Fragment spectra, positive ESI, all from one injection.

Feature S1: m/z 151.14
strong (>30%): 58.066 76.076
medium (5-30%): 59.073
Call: The ion at 76.076 would be the monomer if this is a proton-bound dimer. tR 560 s.

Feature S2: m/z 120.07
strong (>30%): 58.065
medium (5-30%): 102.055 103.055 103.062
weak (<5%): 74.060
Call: Fragments with one fitting formula: 58.065 C3H8N+. tR 560 s.

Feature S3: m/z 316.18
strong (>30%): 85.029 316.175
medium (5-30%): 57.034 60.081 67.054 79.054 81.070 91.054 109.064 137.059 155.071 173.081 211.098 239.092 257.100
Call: Fragments with one fitting formula: 109.064 C7H9O+, 91.054 C7H7+, 85.029 C4H5O2+, 81.070 C6H9+, 79.054 C6H7+, 67.054 C5H7+, 60.081 C3H10N+, 57.034 C3H5O+. tR 563 s.

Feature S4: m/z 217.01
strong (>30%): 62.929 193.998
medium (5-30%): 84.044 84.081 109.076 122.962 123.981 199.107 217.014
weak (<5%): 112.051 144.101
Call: Unassigned. tR 558 s.

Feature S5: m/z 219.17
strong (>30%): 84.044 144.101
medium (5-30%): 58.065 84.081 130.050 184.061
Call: Fragments with one fitting formula: 84.081 C5H10N+, 58.065 C3H8N+. tR 560 s.

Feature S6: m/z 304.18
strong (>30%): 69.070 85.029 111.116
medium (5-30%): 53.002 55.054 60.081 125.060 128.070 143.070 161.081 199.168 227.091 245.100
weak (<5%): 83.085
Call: Fragments with one fitting formula: 125.060 C7H9O2+, 111.116 C8H15+, 85.029 C4H5O2+, 69.070 C5H9+, 60.081 C3H10N+, 55.054 C4H7+. tR 561 s.

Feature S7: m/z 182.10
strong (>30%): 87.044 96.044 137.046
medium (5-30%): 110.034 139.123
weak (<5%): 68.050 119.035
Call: Unknown. tR 560 s.

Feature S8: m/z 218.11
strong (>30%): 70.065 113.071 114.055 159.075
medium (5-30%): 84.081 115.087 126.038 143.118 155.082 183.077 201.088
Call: Fragments with one fitting formula: 143.118 C7H15N2O+. tR 563 s.

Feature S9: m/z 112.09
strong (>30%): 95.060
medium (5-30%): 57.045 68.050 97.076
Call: No confident match or formula. tR 559 s.

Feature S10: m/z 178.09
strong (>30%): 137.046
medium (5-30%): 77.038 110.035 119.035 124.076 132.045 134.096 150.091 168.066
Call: Unassigned. tR 559 s.

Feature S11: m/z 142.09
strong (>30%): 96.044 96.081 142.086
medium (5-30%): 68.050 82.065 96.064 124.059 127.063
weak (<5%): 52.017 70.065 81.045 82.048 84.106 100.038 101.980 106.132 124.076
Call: Unknown. tR 558 s.

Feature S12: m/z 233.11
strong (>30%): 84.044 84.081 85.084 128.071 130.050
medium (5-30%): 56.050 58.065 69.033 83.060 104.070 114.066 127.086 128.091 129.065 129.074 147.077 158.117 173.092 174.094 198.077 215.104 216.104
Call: Fragments with one fitting formula: 104.070 C4H10NO2+, 83.060 C4H7N2+, 58.065 C3H8N+, 56.050 C3H6N+. tR 562 s.

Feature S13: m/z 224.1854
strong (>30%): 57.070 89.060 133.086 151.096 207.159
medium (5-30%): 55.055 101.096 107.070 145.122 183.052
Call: Fragments with one fitting formula: 107.070 C4H11O3+. tR 562 s.

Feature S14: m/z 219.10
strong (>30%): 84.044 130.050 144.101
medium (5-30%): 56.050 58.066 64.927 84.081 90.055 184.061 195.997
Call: Fragments with one fitting formula: 84.081 C5H10N+, 84.044 C4H6NO+, 58.066 C3H8N+, 56.050 C3H6N+. tR 558 s.

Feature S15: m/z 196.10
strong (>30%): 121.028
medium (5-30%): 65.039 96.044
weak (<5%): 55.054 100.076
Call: Unknown. tR 559 s.

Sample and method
Species: Homo sapiens
Instrument: Q Exactive
This injection: material: urine; method: pHILIC, Q Exactive, positive mode MS/MS; smoking: NonSmoker; extract: chloroform/methanol/water (1:3:1); clinical group: resistant hypertension patients
Title: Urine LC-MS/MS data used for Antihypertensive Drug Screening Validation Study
